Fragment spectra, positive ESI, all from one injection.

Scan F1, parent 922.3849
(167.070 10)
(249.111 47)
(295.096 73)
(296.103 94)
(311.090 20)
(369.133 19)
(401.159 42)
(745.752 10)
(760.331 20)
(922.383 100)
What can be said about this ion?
C48H60NO17+; most likely C48H59NO17 as [M+H]+. No structure assigned. tR 4.4 min.
Annotated peaks: 167.070 C9H11O3+ | 249.111 C14H17O4+ | 295.096 C18H15O4+ | 296.103 C18H16O4+• | 311.090 C18H15O5+ | 369.133 C21H21O6+ | 401.159 C22H25O7+ | 760.331 C42H50NO12+ | 922.383 precursor

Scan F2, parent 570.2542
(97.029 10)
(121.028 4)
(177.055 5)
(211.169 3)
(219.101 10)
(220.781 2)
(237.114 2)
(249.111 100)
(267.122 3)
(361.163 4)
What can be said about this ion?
C27H40NO12+; most likely C27H36O12 as [M+NH4]+. No structure assigned. Class: Lignan glycosides. tR 4.4 min.
Chance of each structure for C27H36O12 [M+NH4]+: Lyoniside, COc1cc(C2c3c(cc(OC)c(O)c3OC)CC(CO)C2COC2OCC(O)C(O)C2O)cc(OC)c1O (30%) | other (70%)
Annotated peaks: 97.029 C5H5O2+ | 219.101 C13H15O3+ | 249.111 C14H17O4+ | 361.163 C20H25O6+

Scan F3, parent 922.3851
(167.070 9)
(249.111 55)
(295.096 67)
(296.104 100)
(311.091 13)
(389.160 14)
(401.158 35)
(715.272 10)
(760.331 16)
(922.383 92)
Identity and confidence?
C48H60NO17+; most likely C48H59NO17 as [M+H]+. No structure assigned. tR 4.4 min.
Annotated peaks: 167.070 C9H11O3+ | 249.111 C14H17O4+ | 295.096 C18H15O4+ | 296.104 C18H16O4+• | 311.091 C18H15O5+ | 389.160 C21H25O7+ | 401.158 C22H25O7+ | 715.272 C40H43O12+ | 760.331 C42H50NO12+ | 922.383 precursor

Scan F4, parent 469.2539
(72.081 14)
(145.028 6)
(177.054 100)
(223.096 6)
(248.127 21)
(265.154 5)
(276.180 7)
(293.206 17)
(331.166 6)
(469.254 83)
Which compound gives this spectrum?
Candidate ion formulas, none certain: C23H37N2O8+ (84% of fragment height). Under C23H37N2O8+: main product ions: 293.206 C13H29N2O5+, 276.180 C13H26NO5+, 265.154 C14H21N2O3+, 248.127 C14H18NO3+, 223.096 C12H15O4+, 145.028 C9H5O2+, 72.081 C4H10N+. tR 4.4 min.

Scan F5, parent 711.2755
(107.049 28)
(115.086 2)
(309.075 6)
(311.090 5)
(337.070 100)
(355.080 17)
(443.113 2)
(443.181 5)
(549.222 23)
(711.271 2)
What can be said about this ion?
Losses from the precursor: C6H10O5 to 549.222. Small ions: 107.049 C7H7O+. Candidate ion formulas, none certain: C36H43N2O13+ (100% of fragment height). tR 4.4 min.

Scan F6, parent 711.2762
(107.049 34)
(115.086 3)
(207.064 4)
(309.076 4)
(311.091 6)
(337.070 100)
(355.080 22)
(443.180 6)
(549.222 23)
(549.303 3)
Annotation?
Losses from the precursor: C6H10O5 to 549.222. Small ions: 107.049 C7H7O+. tR 4.4 min.

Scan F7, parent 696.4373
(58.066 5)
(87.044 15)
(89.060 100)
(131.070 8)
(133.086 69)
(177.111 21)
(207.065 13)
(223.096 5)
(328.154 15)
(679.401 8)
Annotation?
[M+NH4]+ of C30H62O16, probably HO-PEG15-OH, OCCOCCOCCOCCOCCOCCOCCOCCOCCOCCOCCOCCOCCOCCOCCO. Class: Organooxygen compounds. tR 4.5 min.
Chance of each structure for C30H62O16 [M+NH4]+: HO-PEG15-OH, OCCOCCOCCOCCOCCOCCOCCOCCOCCOCCOCCOCCOCCOCCOCCO (86%) | other (14%)
Annotated peaks: 87.044 C4H7O2+ | 89.060 C4H9O2+ | 131.070 C6H11O3+ | 133.086 C6H13O3+ | 177.111 C8H17O4+ | 207.065 C11H11O4+ | 223.096 C12H15O4+ | 328.154 C19H22NO4+

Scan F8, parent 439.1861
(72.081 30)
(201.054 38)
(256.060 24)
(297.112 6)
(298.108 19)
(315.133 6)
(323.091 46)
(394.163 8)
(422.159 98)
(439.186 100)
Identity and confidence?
C24H27N2O6+; most likely C24H26N2O6 as [M+H]+. No structure assigned. tR 4.5 min.
Annotated peaks: 72.081 C4H10N+ | 201.054 C12H9O3+ | 256.060 C14H10NO4+ | 297.112 C18H17O4+ | 298.108 C17H16NO4+ | 315.133 C17H19N2O4+ | 323.091 C19H15O5+ | 394.163 C23H24NO5+ (CH3NO lost) | 422.159 C24H24NO6+ (NH3 lost) | 439.186 precursor

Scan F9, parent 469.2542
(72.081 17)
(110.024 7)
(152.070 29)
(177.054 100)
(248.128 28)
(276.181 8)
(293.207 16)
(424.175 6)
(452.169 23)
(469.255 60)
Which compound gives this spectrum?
Small ions: 152.070 C8H10NO2+, 110.024 C5H4NO2+. Candidate ion formulas, none certain: C23H37N2O8+ (61% of fragment height). tR 4.5 min.

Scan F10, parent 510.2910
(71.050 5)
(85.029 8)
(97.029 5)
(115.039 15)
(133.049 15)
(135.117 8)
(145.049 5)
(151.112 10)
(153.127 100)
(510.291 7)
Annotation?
Ion formula probably C23H44NO11+. tR 4.5 min.
Annotated peaks: 71.050 C4H7O+ | 85.029 C4H5O2+ | 97.029 C5H5O2+ | 115.039 C5H7O3+ | 133.049 C5H9O4+ | 135.117 C10H15+ | 145.049 C6H9O4+ | 151.112 C10H15O+ | 153.127 C10H17O+ | 510.291 precursor

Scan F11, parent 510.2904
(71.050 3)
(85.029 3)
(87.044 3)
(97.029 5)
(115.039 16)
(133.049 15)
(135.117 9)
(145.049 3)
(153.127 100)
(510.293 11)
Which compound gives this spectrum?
Ion formula probably C23H44NO11+. tR 4.5 min.
Annotated peaks: 97.029 C5H5O2+ | 115.039 C5H7O3+ | 133.049 C5H9O4+ | 135.117 C10H15+ | 153.127 C10H17O+ | 510.293 precursor

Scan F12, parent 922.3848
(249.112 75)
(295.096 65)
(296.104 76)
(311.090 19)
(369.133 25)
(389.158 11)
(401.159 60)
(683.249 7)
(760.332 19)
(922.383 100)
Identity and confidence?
C48H60NO17+; most likely C48H59NO17 as [M+H]+. No structure assigned. tR 4.5 min.
Annotated peaks: 249.112 C14H17O4+ | 295.096 C18H15O4+ | 296.104 C18H16O4+• | 311.090 C18H15O5+ | 369.133 C21H21O6+ | 389.158 C21H25O7+ | 401.159 C22H25O7+ | 683.249 C39H39O11+ | 760.332 C42H50NO12+ | 922.383 precursor

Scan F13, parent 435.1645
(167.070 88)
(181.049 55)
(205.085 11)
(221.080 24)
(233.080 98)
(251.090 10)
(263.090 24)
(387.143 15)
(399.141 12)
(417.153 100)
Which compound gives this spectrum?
[M+H]+ of C22H26O9; a weak lead is Ciwujiatone, COc1cc(C(=O)C2COC(c3cc(OC)c(O)c(OC)c3)C2CO)cc(OC)c1O or something close to it. Class: Furanoid lignans. tR 4.5 min.
Chance of each structure for C22H26O9 [M+H]+: Ciwujiatone, COc1cc(C(=O)C2COC(c3cc(OC)c(O)c(OC)c3)C2CO)cc(OC)c1O (38%) | COc1cc(C2OCC3C2COC3(O)c2cc(OC)c(O)c(OC)c2)cc(OC)c1O (in silico) (3%) | other (59%)
Annotated peaks: 167.070 C9H11O3+ | 181.049 C9H9O4+ | 205.085 C12H13O3+ | 221.080 C12H13O4+ | 233.080 C13H13O4+ | 251.090 C13H15O5+ | 263.090 C14H15O5+ | 387.143 C21H23O7+ (CH4O2 lost) | 417.153 C22H25O8+ (H2O lost)

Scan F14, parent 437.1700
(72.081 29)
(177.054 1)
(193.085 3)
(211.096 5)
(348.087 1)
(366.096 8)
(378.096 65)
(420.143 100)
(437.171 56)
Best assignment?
Ion formula probably C24H25N2O6+. tR 4.6 min.
Annotated peaks: 72.081 C4H10N+ | 211.096 C11H15O4+ | 366.096 C20H16NO6+ (C4H9N lost) | 378.096 C21H16NO6+ (C3H9N lost) | 420.143 C24H22NO6+ (NH3 lost) | 437.171 precursor

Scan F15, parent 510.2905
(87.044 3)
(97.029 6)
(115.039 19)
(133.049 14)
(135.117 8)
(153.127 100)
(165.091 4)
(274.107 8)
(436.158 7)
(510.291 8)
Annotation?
Ion formula probably C23H44NO11+. tR 4.6 min.
Annotated peaks: 97.029 C5H5O2+ | 115.039 C5H7O3+ | 133.049 C5H9O4+ | 135.117 C10H15+ | 153.127 C10H17O+ | 274.107 C15H16NO4+ | 510.291 precursor

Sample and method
Organism: Nandina domestica
Mass spectrometer: Orbitrap Fusion
Sample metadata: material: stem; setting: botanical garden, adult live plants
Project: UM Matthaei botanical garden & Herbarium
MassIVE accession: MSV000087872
